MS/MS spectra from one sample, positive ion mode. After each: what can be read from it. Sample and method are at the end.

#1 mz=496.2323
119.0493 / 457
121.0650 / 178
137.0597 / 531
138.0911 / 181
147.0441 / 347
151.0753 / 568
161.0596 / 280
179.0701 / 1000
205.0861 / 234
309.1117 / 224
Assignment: Peaks explained: 179.0701 C10H11O3+, 151.0753 C9H11O2+, 137.0597 C8H9O2+, 119.0493 C8H7O+. Ion C28H34NO7+, likely [M+H]+ of C28H33NO7; structure open. Confidence 0.85. RT 4.6 min.

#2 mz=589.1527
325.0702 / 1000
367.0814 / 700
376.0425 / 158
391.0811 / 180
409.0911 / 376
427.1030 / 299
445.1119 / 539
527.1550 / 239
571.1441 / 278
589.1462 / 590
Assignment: Mass differences fit H2O to 571.1441, C6H12O6 to 409.0911. No formula scored well. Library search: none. RT 4.8 min.

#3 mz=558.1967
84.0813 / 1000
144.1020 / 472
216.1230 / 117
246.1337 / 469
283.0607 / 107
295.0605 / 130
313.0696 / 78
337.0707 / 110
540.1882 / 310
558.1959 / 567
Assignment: Mass differences fit H2O to 540.1882. Assigned ions: 144.1020 C7H14NO2+, 84.0813 C5H10N+. Best ion formula, uncertain: C28H32NO11+. Confidence 0.79. RT 4.2 min.

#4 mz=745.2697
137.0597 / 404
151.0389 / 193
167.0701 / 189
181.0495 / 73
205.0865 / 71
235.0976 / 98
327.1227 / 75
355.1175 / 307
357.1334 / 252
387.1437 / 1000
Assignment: Tentative formulas, best first: C37H45O16+ (score 0.85, explains 90%). The first would be C37H44O16 as [M+H]+. Under C37H45O16+: fragments: 387.1437 C21H23O7+, 355.1175 C20H19O6+, 137.0597 C8H9O2+. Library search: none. RT 4.7 min.

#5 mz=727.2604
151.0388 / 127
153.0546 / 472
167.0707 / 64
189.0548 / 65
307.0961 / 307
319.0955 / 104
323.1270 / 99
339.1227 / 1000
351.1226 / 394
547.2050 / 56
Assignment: Best ion formula, uncertain: C37H43O15+. A better scan would help confirm this. Confidence 0.72. RT 5.0 min.

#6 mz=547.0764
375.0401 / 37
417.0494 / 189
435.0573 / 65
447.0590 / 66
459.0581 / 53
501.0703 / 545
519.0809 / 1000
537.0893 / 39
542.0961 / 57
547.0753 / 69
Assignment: Mass differences fit CO to 519.0809, CH2O2 to 501.0703. Tentative formulas, best first: C21H23O15S+ (score 0.52, explains 84%). Under C21H23O15S+: peaks explained: 519.0809 C20H23O14S+, 501.0703 C20H21O13S+, 417.0494 C16H17O11S+. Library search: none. RT 4.6 min.

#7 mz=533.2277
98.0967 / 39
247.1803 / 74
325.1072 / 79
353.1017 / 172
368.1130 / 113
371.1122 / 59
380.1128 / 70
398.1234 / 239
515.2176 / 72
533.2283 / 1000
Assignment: Mass differences fit H2O to 515.2176. Main product ions: 398.1234 C21H20NO7+, 368.1130 C20H18NO6+, 353.1017 C20H17O6+. Best ion formula, uncertain: C30H33N2O7+. Confidence 0.84. RT 4.9 min.

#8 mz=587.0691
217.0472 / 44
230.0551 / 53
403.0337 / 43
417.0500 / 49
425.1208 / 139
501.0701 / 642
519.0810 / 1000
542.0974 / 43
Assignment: Mass differences fit C3H2O3 to 501.0701. Tentative formulas, best first: C21H26NaO14P2+ (score 0.20, explains 88%). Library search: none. RT 4.8 min.

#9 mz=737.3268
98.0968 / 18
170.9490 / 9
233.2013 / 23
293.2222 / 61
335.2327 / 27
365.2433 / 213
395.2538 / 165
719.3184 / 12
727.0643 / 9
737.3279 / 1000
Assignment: Low-mass fragments fit 98.0968 C6H12N+. Tentative formulas, best first: C37H50N2NaO12+ (score 0.10, explains 76%). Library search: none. RT 4.9 min.

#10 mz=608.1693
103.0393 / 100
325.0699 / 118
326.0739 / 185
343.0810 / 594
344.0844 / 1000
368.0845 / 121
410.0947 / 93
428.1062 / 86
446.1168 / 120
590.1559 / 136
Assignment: Mass differences fit C6H10O5 to 446.1168. The ion is C28H31O15+. What was isolated is the M+1 isotope of that ion. RT 4.8 min.

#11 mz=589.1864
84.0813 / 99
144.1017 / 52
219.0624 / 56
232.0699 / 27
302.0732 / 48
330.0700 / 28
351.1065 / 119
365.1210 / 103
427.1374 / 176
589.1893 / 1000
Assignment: Low-mass fragments fit 84.0813 C5H10N+. No formula scored well. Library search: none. RT 4.5 min.

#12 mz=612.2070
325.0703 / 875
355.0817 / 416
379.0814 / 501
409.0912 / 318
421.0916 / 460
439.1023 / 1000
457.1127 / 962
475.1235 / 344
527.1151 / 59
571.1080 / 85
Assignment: Fragment formulas: 457.1127 C23H21O10+, 439.1023 C23H19O9+, 421.0916 C23H17O8+, 379.0814 C21H15O7+, 355.0817 C19H15O7+, 325.0703 C18H13O6+. Best ion formula, uncertain: C31H34NO12+. Confidence 0.80. RT 4.7 min.

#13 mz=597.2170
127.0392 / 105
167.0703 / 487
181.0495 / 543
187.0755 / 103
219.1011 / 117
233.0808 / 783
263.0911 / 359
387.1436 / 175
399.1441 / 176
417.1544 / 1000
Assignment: Mass differences fit C6H12O6 to 417.1544. Fragment formulas: 417.1544 C22H25O8+, 399.1441 C22H23O7+, 263.0911 C14H15O5+, 233.0808 C13H13O4+, 181.0495 C9H9O4+, 167.0703 C9H11O3+. Tentatively COc1cc(C(=O)C2COC(c3cc(OC)c(OC4OC(CO)C(O)C(O)C4O)c(OC)c3)C2CO)cc(OC)c1O or a related isomer (C28H36O14, [M+H]+). Likely class: Lignan glycosides. Confidence 0.52. RT 4.4 min.

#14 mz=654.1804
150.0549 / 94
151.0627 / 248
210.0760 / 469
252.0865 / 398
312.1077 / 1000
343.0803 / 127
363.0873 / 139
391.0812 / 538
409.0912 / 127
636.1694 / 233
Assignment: Mass differences fit H2O to 636.1694. Tentative formulas, best first: C32H32NO14+ (score 0.80, explains 96%). Under C32H32NO14+: assigned ions: 636.1694 C32H30NO13+, 391.0812 C22H15O7+, 363.0873 C21H15O6+, 312.1077 C14H18NO7+, 252.0865 C12H14NO5+, 210.0760 C10H12NO4+. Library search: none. RT 4.6 min.

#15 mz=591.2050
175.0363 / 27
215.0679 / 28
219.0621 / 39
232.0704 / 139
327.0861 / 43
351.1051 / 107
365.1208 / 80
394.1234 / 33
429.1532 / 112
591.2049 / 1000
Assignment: Mass differences fit C6H10O5 to 429.1532. Assigned ions: 365.1208 C16H22NaO8+, 351.1051 C15H20NaO8+, 327.0861 C18H15O6+. Tentatively Citrusin B, COc1cc(C(O)C(CO)Oc2c(OC)cc(C=CCO)cc2OC)ccc1OC1OC(CO)C(O)C(O)C1O or a related isomer (C27H36O13, [M+Na]+). Likely class: Lignan glycosides. Confidence 0.59. RT 4.3 min.
Chance of each structure for C27H36O13 [M+Na]+: Citrusin B, COc1cc(C(O)C(CO)Oc2c(OC)cc(C=CCO)cc2OC)ccc1OC1OC(CO)C(O)C(O)C1O, p=0.59; none of these, p=0.41

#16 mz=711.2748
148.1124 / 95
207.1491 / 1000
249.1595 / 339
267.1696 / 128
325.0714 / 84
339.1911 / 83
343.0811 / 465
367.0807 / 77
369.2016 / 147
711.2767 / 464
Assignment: Low-mass fragments fit 148.1124 C10H14N+. Tentative formulas, best first: C36H43N2O13+ (score 0.16, explains 85%). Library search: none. RT 4.4 min.

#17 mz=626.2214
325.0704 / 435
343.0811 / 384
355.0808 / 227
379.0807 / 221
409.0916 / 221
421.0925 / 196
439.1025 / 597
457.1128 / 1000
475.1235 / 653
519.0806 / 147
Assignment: Best ion formula, uncertain: C32H36NO12+. A better scan would help confirm this. Confidence 0.62. RT 4.8 min.

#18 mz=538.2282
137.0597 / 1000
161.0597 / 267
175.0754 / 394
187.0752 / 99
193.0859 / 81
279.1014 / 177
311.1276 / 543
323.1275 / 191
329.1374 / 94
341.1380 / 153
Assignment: Fragments: 311.1276 C19H19O4+, 175.0754 C11H11O2+, 137.0597 C8H9O2+. Tentatively COc1cc(C2Oc3c(OC)cc(C=CCO)cc3C2COC2OC(CO)C(O)C(O)C2O)ccc1O or a related isomer (C26H32O11, [M+NH4]+). Likely class: 2-arylbenzofuran flavonoids. Confidence 0.51. RT 4.4 min.
Chance of each structure for C26H32O11 [M+NH4]+: Dehydrodiconiferyl alcohol 4-O-beta-D-glucopyranoside, COc1cc(C2Oc3c(OC)cc(C=CCO)cc3C2CO)ccc1OC1OC(CO)C(O)C(O)C1O, p=0.30; COc1cc(C2Oc3c(OC)cc(C=CCO)cc3C2COC2OC(CO)C(O)C(O)C2O)ccc1O, p=0.05; COc1cc(C2Oc3c(OC)cc(C=CCOC4OC(CO)C(O)C(O)C4O)cc3C2CO)ccc1O, p=0.05; none of these, p=0.60

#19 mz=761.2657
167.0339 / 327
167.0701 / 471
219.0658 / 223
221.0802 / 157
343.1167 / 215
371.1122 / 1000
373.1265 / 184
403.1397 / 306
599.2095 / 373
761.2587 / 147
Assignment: Main product ions: 599.2095 C31H35O12+, 371.1122 C20H19O7+, 167.0701 C9H11O3+. Best ion formula, uncertain: C37H45O17+. Confidence 0.51. RT 4.5 min.

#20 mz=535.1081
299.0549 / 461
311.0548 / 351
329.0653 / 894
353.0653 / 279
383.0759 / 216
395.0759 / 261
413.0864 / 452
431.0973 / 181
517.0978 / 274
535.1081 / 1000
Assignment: Mass differences fit H2O to 517.0978. Assigned ions: 329.0653 C17H13O7+, 299.0549 C16H11O6+. Tentatively O=C(O)CC(=O)OC1C(c2c(O)cc(O)c3c(=O)cc(-c4ccc(O)c(O)c4)oc23)OC(CO)C(O)C1O or a related isomer (C24H22O14, [M+H]+). Likely class: Flavonoids. Confidence 0.51. RT 4.4 min.
Chance of each structure for C24H22O14 [M+H]+: O=C(O)CC(=O)OC1C(c2c(O)cc(O)c3c(=O)cc(-c4ccc(O)c(O)c4)oc23)OC(CO)C(O)C1O, p=0.35; O=C(O)CC(=O)OCC1OC(c2c(O)cc3oc(-c4ccc(O)c(O)c4)cc(=O)c3c2O)C(O)C(O)C1O, p=0.10; O=C(O)CC(=O)OC1C(c2c(O)cc3oc(-c4ccc(O)c(O)c4)cc(=O)c3c2O)OC(CO)C(O)C1O (in silico), p=0.03; none of these, p=0.52

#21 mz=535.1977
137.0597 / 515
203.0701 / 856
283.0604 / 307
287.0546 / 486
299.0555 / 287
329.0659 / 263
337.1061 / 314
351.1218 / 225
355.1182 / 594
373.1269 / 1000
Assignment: Tentative formulas, best first: C30H31O9+ (score 0.18, explains 100%). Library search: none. RT 4.9 min.

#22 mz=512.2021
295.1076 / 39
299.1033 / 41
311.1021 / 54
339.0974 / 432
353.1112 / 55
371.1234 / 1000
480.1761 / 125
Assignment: Mass differences fit CH4O to 480.1761. Tentative formulas, best first: C26H30N3O8+ (score 0.34, explains 100%). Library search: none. RT 4.4 min.

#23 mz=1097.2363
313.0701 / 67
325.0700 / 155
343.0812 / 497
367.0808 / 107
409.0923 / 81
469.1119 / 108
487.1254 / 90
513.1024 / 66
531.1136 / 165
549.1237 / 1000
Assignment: The ion is C50H49O28+. Another ion of the same compound would help confirm this. Much of the strong signal is not assigned to this ion. RT 4.8 min.

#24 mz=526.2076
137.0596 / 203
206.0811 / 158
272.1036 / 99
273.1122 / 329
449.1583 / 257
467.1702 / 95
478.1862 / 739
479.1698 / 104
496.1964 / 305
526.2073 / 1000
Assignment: Mass differences fit CH2O to 496.1964. Tentative formulas, best first: C28H32NO9+ (score 0.75, explains 97%). Under C28H32NO9+: assigned ions: 496.1964 C27H30NO8+, 478.1862 C27H28NO7+, 449.1583 C26H25O7+, 273.1122 C16H17O4+. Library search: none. RT 4.4 min.

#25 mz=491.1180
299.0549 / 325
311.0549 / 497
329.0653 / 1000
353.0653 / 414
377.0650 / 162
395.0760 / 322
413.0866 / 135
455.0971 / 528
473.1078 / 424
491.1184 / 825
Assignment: Mass differences fit H2O to 473.1078, 2 H2O to 455.0971, C6H10O5 to 329.0653, C6H12O6 to 311.0549. Fragment formulas: 455.0971 C23H19O10+, 329.0653 C17H13O7+, 311.0549 C17H11O6+. Tentatively CC(=O)OCC1OC(c2c(O)cc(O)c3c(=O)cc(-c4ccc(O)c(O)c4)oc23)C(O)C(O)C1O or a related isomer (C23H22O12, [M+H]+). Likely class: Flavonoids. Confidence 0.52. RT 4.8 min.

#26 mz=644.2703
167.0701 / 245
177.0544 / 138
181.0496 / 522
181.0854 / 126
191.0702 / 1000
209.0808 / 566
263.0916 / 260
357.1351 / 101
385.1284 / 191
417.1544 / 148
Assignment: Fragment formulas: 385.1284 C21H21O7+, 263.0916 C14H15O5+, 209.0808 C11H13O4+, 191.0702 C11H11O3+, 181.0496 C9H9O4+, 167.0701 C9H11O3+. Ion C33H42NO12+, likely [M+NH4]+ of C33H38O12; structure open. Confidence 0.74. RT 5.0 min.

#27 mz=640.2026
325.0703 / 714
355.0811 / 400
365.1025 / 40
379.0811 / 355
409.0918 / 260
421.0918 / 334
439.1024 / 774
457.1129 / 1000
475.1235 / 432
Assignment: Assigned ions: 457.1129 C23H21O10+, 439.1024 C23H19O9+. Best ion formula, uncertain: C32H34NO13+. Confidence 0.80. RT 4.5 min.

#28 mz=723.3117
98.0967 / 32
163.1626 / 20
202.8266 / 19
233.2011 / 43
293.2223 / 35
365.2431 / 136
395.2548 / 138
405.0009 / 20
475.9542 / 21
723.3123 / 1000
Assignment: Low-mass fragments fit 98.0967 C6H12N+. Tentative formulas, best first: C38H47N2O12+ (score 0.12, explains 65%). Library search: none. RT 4.9 min.

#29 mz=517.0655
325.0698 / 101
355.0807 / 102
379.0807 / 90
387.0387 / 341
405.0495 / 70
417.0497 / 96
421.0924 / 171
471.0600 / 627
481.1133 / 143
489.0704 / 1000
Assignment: Mass differences fit CO to 489.0704, CH2O2 to 471.0600. Tentative formulas, best first: C21H17N4O10S+ (score 0.12, explains 88%). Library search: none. RT 4.5 min.

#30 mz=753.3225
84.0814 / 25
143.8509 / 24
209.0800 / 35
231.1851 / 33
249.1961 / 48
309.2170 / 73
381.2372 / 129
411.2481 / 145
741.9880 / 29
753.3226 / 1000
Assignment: Low-mass fragments fit 84.0814 C5H10N+. Tentative formulas, best first: C39H49N2O13+ (score 0.14, explains 84%). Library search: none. RT 4.9 min.

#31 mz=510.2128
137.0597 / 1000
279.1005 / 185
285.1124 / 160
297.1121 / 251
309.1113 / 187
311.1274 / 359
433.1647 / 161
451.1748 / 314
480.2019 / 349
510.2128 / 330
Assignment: Mass differences fit CH2O to 480.2019. Main product ions: 480.2019 C27H30NO7+, 451.1748 C26H27O7+, 311.1274 C19H19O4+, 137.0597 C8H9O2+. Best ion formula, uncertain: C28H32NO8+. Confidence 0.63. RT 4.3 min.

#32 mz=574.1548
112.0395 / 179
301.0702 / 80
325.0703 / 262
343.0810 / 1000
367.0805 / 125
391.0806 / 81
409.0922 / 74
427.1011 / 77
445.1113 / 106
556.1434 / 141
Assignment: Mass differences fit H2O to 556.1434, C5H7NO3 to 445.1113. Main product ions: 343.0810 C18H15O7+, 325.0703 C18H13O6+. Best ion formula, uncertain: C27H28NO13+. Confidence 0.60. RT 4.7 min.

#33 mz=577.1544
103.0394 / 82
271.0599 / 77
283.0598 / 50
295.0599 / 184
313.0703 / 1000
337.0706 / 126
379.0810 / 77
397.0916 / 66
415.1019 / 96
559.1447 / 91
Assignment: Fragment formulas: 313.0703 C17H13O6+, 295.0599 C17H11O5+. Tentatively Vitexin 6''-(3-hydroxy-3-methylglutarate), CC(O)(CC(=O)O)CC(=O)OCC1OC(c2c(O)cc(O)c3c(=O)cc(-c4ccc(O)cc4)oc23)C(O)C(O)C1O or a related isomer (C27H28O14, [M+H]+). Likely class: Flavonoids. Confidence 0.51. RT 4.7 min.
Chance of each structure for C27H28O14 [M+H]+: Vitexin 6''-(3-hydroxy-3-methylglutarate), CC(O)(CC(=O)O)CC(=O)OCC1OC(c2c(O)cc(O)c3c(=O)cc(-c4ccc(O)cc4)oc23)C(O)C(O)C1O, p=0.34; none of these, p=0.66

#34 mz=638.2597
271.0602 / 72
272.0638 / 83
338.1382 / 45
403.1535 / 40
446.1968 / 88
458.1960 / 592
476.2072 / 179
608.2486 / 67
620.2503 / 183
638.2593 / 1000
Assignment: Mass differences fit H2O to 620.2503, CH2O to 608.2486, C6H10O5 to 476.2072, C6H12O6 to 458.1960. Fragments: 620.2503 C34H38NO10+, 476.2072 C28H30NO6+, 458.1960 C28H28NO5+. Best ion formula, uncertain: C34H40NO11+. Confidence 0.58. RT 4.3 min.

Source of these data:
Source: Cytisus scoparius
Mass spectrometer: Orbitrap Fusion
Sample: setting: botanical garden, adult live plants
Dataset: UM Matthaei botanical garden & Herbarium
